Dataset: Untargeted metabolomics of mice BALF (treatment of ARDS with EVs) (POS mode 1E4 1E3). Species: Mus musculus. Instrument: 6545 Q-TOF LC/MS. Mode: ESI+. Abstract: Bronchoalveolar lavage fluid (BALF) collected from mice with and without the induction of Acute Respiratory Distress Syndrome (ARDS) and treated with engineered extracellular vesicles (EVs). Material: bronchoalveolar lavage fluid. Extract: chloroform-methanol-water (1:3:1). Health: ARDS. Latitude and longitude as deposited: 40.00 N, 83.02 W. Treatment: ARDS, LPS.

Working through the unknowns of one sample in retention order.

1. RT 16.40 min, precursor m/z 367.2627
311.2000:999[C21H27O2+] 189.1280:302 367.2621:258[precursor] 312.2008:77 256.9948:67 57.0701:66[C4H9+] 303.2139:61 287.0045:47 114.9605:46 135.1168:34 80.0494:32 69.0689:32 156.1748:30 147.0782:30 177.1274:29 119.0857:29 143.1066:27 255.2087:23
Result: Ion formula probably C25H35O2+. A better scan would help confirm this.

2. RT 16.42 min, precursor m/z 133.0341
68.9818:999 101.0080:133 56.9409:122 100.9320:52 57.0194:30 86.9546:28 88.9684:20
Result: Likely magnesium adduct ion: MgC3H9O4+.

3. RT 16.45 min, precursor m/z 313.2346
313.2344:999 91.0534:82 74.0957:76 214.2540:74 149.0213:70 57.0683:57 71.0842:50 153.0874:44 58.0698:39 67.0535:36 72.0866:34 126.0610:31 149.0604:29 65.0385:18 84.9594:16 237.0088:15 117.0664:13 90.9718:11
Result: Ion formula probably C18H33O4+. The call may need more than this one scan.

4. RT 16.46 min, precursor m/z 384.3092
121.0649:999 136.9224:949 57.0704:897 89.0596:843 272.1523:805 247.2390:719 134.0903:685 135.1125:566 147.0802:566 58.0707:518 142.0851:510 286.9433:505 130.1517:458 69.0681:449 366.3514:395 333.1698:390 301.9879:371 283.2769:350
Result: Ion formula probably C22H42NO4+. Much of the strong signal is not assigned to this ion.

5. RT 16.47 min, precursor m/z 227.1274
121.0647:999[C8H9O+] 93.0691:478[C7H9+] 182.9154:370 87.0419:291 90.9737:207 148.9581:166 171.1132:153 69.0701:142[C5H9+] 97.1009:120[C7H13+] 197.0291:116 77.0396:113 167.0183:92 147.0826:92 221.1207:87 93.8918:85 109.0964:56 55.0507:37 162.9054:35
Result: Ion formula probably C12H19O4+.

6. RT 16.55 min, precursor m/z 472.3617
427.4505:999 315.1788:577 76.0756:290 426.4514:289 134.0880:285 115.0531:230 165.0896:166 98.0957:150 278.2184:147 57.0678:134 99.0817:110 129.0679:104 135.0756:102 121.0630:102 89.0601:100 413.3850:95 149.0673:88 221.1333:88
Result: Ion formula probably C26H50NO6+. The call may need more than this one scan. Much of the strong signal is not assigned to this ion.

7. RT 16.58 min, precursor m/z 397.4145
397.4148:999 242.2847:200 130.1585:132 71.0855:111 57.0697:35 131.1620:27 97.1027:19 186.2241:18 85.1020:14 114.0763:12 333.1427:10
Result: Formula: undetermined. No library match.

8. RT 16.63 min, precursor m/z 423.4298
423.4290:999[precursor] 268.2969:325[C18H38N+] 130.1589:226[C8H20N+] 69.0705:86[C5H9+] 83.0852:85[C6H11+] 97.0985:69 57.0707:68[C4H9+] 227.1777:60 111.1156:52[C8H15+] 85.0616:42 186.2193:41[C12H28N+] 133.0872:38 90.0601:34 123.1180:33 212.2336:33 103.0556:31 85.0999:31[C6H13+] 214.2506:31[C14H32N+]
Result: Ion formula probably C27H55N2O+.
